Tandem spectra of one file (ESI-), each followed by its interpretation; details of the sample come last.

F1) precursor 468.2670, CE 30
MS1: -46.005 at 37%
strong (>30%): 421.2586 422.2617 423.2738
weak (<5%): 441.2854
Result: Composition C25H39O8-; not identified further. What was isolated is the M+1 isotope of that ion. Estimated probability 0.96. Observed at 4.4 min.

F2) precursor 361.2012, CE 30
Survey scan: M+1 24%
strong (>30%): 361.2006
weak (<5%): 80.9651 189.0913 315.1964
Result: Tentative composition C21H29O5-. Observed at 4.4 min.

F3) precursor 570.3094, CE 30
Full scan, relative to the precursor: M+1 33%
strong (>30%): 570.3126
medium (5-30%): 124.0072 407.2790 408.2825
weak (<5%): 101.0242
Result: Ion C29H48NO8S-, likely [M-H]- of C29H49NO8S; structure open. This scan alone may not settle the call. Estimated probability 0.79. Observed at 4.2 min.
Fragment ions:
- m/z 570.3126 C29H48NO8S- (precursor)
- m/z 407.2790 C24H39O5-
- m/z 124.0072 C2H6NO3S-
- m/z 101.0242 C4H5O3-

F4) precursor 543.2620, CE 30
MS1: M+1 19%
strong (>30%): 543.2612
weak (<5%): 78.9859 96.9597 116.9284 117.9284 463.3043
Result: Ion C27H43O9S-, likely [M-H]- of C27H44O9S; structure open. Estimated probability 0.77. Observed at 4.4 min.
Fragment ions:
- m/z 543.2612 C27H43O9S- (precursor)
- m/z 463.3043 C27H43O6-
- m/z 96.9597 HO4S-
- m/z 78.9859 CH3O2S-

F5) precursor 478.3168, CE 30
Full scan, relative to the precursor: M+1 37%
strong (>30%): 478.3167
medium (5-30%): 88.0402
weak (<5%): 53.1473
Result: Tentatively Ser-CDCA, CC(CCC(=O)NC(CO)C(=O)O)C1CCC2C3C(O)CC4CC(O)CCC4(C)C3CCC12C or a related isomer (C27H45NO6, [M-H]-). This scan alone may not settle the call. Estimated probability 0.59. Observed at 4.3 min.
Fragment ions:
- m/z 478.3167 C27H44NO6- (precursor)
- m/z 88.0402 C3H6NO2-
Candidates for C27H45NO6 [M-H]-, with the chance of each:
- Ser-DCA, CC(CCC(=O)NC(CO)C(=O)O)C1CCC2C3CCC4CC(O)CCC4(C)C3CC(O)C12C 0.13
- Ala-CA, CC(NC(=O)CCC(C)C1CCC2C3C(O)CC4CC(O)CCC4(C)C3CC(O)C12C)C(=O)O 0.07
- Ser-CDCA, CC(CCC(=O)NC(CO)C(=O)O)C1CCC2C3C(O)CC4CC(O)CCC4(C)C3CCC12C 0.07
- Cholylsarcosine, CC(CCC(=O)N(C)CC(=O)O)C1CCC2C3C(O)CC4CC(O)CCC4(C)C3CC(O)C12C 0.06
- something else 0.67

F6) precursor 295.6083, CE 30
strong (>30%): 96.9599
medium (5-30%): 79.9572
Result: Likely inorganic or metal-containing ion. Estimated probability 0.80. Observed at 4.2 min.

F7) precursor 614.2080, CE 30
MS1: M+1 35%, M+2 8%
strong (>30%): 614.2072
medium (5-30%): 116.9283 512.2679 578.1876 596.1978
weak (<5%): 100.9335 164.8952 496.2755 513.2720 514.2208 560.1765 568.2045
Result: Precursor loses H2O to 596.1978, 2 H2O to 578.1876. No confident formula. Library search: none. Observed at 4.2 min.

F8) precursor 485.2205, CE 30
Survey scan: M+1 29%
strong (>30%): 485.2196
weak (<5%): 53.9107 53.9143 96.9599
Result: Tentative composition C24H37O8S-. Observed at 4.4 min.

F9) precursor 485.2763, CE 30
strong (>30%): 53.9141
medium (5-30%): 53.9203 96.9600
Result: Composition C25H41O9-; not identified further. This scan alone may not settle the call. The spectrum may be mixed. Observed at 4.3 min.

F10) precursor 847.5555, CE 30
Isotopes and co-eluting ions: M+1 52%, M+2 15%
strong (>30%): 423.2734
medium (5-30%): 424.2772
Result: Tentative composition C48H79O12-. Estimated probability 0.74. Observed at 4.4 min.
Fragment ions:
- m/z 423.2734 C24H39O6-

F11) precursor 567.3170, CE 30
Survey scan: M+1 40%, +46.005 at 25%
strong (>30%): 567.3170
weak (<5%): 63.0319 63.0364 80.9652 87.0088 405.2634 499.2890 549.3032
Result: Tentative composition C30H47O10-. This scan alone may not settle the call. Observed at 4.2 min.

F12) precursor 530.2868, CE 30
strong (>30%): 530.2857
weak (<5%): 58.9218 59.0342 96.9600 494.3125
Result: Tentative composition C27H45ClNO7-. This ion alone may not settle the call. Observed at 4.4 min.

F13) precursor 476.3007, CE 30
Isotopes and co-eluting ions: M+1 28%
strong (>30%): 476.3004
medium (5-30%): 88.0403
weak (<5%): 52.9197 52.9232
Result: Ion C27H42NO6-, likely [M-H]- of C27H43NO6; structure open. Class: Steroids and steroid derivatives. Estimated probability 0.82. Observed at 4.4 min.
Fragment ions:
- m/z 476.3004 C27H42NO6- (precursor)
- m/z 88.0403 C3H6NO2-
Candidates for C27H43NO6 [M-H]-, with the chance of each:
- CC(NC(=O)CCC(C)C1CCC2C3C(O)CC4CC(O)CCC4(C)C3CC(=O)C12C)C(=O)O (in silico) 0.09
- CC(CCC(=O)N(C)CC(=O)O)C1CCC2C3C(O)CC4CC(=O)CCC4(C)C3CC(O)C12C (in silico) 0.03
- CC(NC(=O)CCC(C)C1CCC2C3C(=O)C(O)C4CC(O)CCC4(C)C3CCC12C)C(=O)O (in silico) 0.03
- something else 0.85

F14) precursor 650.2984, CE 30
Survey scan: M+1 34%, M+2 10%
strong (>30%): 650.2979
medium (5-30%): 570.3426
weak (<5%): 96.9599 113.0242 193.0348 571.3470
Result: Tentative composition C33H48NO10S-. Estimated probability 0.54. Observed at 4.3 min.
Fragment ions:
- m/z 650.2979 C33H48NO10S- (precursor)
- m/z 570.3426 C33H48NO7-
- m/z 193.0348 C6H9O7-
- m/z 113.0242 C5H5O3-
- m/z 96.9599 HO4S-

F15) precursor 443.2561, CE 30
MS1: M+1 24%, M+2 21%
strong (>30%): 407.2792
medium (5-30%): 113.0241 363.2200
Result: [M+Cl]- of C24H40O5; best candidate, uncertain: cholic acid, CC(CCC(=O)O)C1CCC2C3C(O)CC4CC(O)CCC4(C)C3CC(O)C12C. Estimated probability 0.62. Observed at 4.4 min.
Fragment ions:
- m/z 407.2792 C24H39O5-
- m/z 113.0241 C5H5O3-
Candidates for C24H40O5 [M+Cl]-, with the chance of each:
- cholic acid, CC(CCC(=O)O)C1CCC2C3C(O)CC4CC(O)CCC4(C)C3CC(O)C12C 0.62
- 3alpha,11beta,12beta-Trihydroxy-5beta-cholan-24-oic Acid, CC(CCC(=O)O)C1CCC2C3CCC4CC(O)CCC4(C)C3C(O)C(O)C12C 0.07
- Muricholic acid, CC(CCC(=O)O)C1CCC2C3C(O)C(O)C4CC(O)CCC4(C)C3CCC12C 0.07
- 1,3,12-Trihydroxycholan-24-oic acid, CC(CCC(=O)O)C1CCC2C3CCC4CC(O)CC(O)C4(C)C3CC(O)C12C 0.05
- CC(CCC(=O)O)C1CCC2C3C(O)CC4CC(O)CCC4(C)C3C(O)CC12C 0.04
- something else 0.15

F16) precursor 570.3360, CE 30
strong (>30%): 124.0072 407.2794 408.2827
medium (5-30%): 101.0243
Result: Tentative composition C30H49O10-. What was isolated is the M+1 isotope of that ion. The spectrum may be mixed. Observed at 4.2 min.

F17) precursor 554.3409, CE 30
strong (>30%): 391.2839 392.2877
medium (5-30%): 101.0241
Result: Ion C30H49O9-, likely [M-H]- of C30H50O9; structure open. What was isolated is the M+1 isotope of that ion. Estimated probability 0.92. The spectrum may be mixed. Observed at 4.4 min.

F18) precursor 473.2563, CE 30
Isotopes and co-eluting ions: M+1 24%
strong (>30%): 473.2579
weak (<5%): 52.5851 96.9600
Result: Tentative composition C24H41O7S-. This scan alone may not settle the call. Observed at 4.3 min.

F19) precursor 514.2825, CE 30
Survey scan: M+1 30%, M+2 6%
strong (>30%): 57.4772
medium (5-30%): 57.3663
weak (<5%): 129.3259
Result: Tentative composition C26H44NO7S-. May be an in-source fragment. Much of the strong signal is not assigned to this ion. Observed at 4.2 min.

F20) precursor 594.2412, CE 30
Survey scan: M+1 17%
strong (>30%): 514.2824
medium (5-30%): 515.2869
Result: Ion C26H44NO10S2-, likely [M-H]- of C26H45NO10S2; structure open. Class: Steroids and steroid derivatives. Estimated probability 0.89. Observed at 4.3 min.
Fragment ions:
- m/z 514.2824 C26H44NO7S-
Candidates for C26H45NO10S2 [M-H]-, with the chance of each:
- CC(CCC(=O)NCCS(=O)(=O)O)C1CCC2C3C(OS(=O)(=O)O)CC4CC(O)CCC4(C)C3CC(O)C12C 0.12
- CC(CCC(=O)NCCS(=O)(=O)O)C1CCC2C3C(OS(=O)(=O)O)C(O)C4CC(O)CCC4(C)C3CCC12C 0.10
- 3-Sulfocholyltaurine, CC(CCC(=O)NCCS(=O)(=O)O)C1CCC2C3C(O)CC4CC(OS(=O)(=O)O)CCC4(C)C3CC(O)C12C 0.10
- something else 0.68

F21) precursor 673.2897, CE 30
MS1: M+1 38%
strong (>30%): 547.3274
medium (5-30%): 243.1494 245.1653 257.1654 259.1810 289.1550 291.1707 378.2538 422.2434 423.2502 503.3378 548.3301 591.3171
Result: Formula candidates: C33H45N4O9S-, score 0.14. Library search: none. Observed at 4.4 min.

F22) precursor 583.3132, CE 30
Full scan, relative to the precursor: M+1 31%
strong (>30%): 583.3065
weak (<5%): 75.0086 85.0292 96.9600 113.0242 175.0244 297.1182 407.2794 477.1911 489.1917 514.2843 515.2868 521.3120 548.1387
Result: No confident formula. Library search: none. Observed at 4.2 min.

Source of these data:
Source: Mus musculus
Mass spectrometer: Thermo Orbitrap Exploris 120
Preparation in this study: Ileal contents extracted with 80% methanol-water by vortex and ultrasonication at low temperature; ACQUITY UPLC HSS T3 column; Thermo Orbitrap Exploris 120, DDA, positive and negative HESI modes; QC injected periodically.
Run details: material: ileal contents; extract: 80% methanol-water; strain: C57BL/6J; treatment: saline control (gavage); dose: 0 mg/kg; time: 8 weeks
Project: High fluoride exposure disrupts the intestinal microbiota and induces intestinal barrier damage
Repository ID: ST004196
